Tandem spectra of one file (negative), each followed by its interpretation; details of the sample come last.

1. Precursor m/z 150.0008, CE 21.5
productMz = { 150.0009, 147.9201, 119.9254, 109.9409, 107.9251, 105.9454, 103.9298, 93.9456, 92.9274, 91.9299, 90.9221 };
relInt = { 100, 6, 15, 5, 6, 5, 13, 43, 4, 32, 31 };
Reads as inorganic or metal-containing ion. Estimated probability 0.80. The spectrum may be mixed. Eluted at 13.2 min.

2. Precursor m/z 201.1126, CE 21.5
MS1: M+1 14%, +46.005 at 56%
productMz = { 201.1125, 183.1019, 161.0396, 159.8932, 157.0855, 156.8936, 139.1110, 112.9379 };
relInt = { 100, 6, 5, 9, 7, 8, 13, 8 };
C10H17O4-; most likely C10H18O4 as [M-H]-. No structure assigned. Eluted at 13.1 min.

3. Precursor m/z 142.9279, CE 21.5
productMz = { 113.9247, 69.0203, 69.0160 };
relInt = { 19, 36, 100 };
Reads as inorganic or metal-containing ion. This scan alone may not settle the call. Estimated probability 0.78. The spectrum may be mixed. Eluted at 13.1 min.

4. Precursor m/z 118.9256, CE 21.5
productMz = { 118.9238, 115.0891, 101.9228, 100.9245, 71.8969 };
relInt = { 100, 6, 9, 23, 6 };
Reads as inorganic or metal-containing ion. Estimated probability 0.65. The spectrum may be mixed. Eluted at 13.2 min.

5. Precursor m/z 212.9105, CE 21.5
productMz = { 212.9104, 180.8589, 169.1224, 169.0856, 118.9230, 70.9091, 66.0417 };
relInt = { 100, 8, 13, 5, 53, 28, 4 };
Reads as inorganic or metal-containing ion. This scan alone may not settle the call. Estimated probability 0.78. Eluted at 13.2 min.

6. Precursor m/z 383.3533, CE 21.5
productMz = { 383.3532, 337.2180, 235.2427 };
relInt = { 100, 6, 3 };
The ion is C24H47O3-. This scan alone may not settle the call. The spectrum may be mixed. Eluted at 13.2 min.

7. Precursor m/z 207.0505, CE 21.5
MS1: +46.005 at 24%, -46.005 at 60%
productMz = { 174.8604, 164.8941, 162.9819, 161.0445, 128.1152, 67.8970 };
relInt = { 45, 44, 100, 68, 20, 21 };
Reads as inorganic or metal-containing ion. Estimated probability 0.80. Eluted at 13.1 min.

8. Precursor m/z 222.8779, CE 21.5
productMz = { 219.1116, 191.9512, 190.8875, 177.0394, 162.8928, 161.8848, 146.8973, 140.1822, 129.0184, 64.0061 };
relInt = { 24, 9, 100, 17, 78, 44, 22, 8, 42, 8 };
Reads as inorganic or metal-containing ion. Estimated probability 0.80. Eluted at 13.1 min.

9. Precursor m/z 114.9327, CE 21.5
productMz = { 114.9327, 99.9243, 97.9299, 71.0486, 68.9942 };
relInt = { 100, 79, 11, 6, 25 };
Reads as inorganic or metal-containing ion. This scan alone may not settle the call. Estimated probability 0.78. Eluted at 13.2 min.

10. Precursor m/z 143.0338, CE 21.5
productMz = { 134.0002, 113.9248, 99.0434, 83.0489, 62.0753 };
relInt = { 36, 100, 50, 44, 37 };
Reads as inorganic or metal-containing ion. This scan alone may not settle the call. Estimated probability 0.78. The spectrum may be mixed. Eluted at 13.1 min.

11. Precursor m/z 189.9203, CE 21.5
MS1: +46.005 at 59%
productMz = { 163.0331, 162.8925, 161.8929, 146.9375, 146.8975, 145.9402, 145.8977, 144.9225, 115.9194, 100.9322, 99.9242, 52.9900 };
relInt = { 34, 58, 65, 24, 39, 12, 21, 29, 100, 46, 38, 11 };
Reads as inorganic or metal-containing ion. Estimated probability 0.80. Eluted at 13.1 min.

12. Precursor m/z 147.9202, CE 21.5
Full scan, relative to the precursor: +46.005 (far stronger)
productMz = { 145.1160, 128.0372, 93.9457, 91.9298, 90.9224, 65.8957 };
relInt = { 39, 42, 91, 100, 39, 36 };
Reads as inorganic or metal-containing ion. This scan alone may not settle the call. Estimated probability 0.78. Eluted at 13.1 min.

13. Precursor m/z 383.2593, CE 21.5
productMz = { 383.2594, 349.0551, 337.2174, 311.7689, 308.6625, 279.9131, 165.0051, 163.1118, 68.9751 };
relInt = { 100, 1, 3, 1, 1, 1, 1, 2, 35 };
Tentative composition C25H35O3-. This scan alone may not settle the call. The spectrum may be mixed. Eluted at 13.1 min.

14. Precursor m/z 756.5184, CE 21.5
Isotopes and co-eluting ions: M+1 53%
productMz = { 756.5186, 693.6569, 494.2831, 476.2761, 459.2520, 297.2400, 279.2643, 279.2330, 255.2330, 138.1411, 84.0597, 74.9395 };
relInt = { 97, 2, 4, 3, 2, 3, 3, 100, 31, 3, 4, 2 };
C41H75NO9P-; most likely C41H76NO9P as [M-H]-. No structure assigned. Class: Glycerophospholipids. Estimated probability 0.83. Eluted at 13.2 min.
Candidates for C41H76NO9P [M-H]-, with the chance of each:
  CCCCCC=CCC=CCCCCCCCC(=O)OC(COC(=O)CCCCCCCCCCCCCCC)COP(=O)(O)OCCNC(C)=O (in silico) 5%
  CCCCCCC=CC=CCCCCCCCC(=O)OCC(COP(=O)(O)OCCNC(=O)CCCCCCCCCCCCCCC)OC(C)=O 4%
  CCCCCC=CCC=CCCCCCCCC(=O)OCC(COP(=O)(O)OCCNC(C)=O)OC(=O)CCCCCCCCCCCCCCC (in silico) 3%
  CCCCCC=CCC=CCCCCCCCC(=O)OC(COC(C)=O)COP(=O)(O)OCCNC(=O)CCCCCCCCCCCCCCC 3%
  other 85%
Peak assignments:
  756.5186 C41H75NO9P- (precursor)
  279.2330 C18H31O2-
  255.2330 C16H31O2-

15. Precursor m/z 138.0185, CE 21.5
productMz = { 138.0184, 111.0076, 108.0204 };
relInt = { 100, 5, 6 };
Reads as inorganic or metal-containing ion. This scan alone may not settle the call. Estimated probability 0.78. Eluted at 13.1 min.

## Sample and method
Species: Solanum lycopersicum
Mass spectrometer: Thermo Q Exactive Plus Orbitrap
Preparation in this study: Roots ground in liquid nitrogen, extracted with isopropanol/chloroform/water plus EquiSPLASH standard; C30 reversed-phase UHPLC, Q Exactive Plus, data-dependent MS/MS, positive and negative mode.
Method: C30 reversed phase, negative mode
Extract: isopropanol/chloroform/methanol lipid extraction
Strain: Moneymaker
Treatment: control (no waterlogging)
Material: roots
Project: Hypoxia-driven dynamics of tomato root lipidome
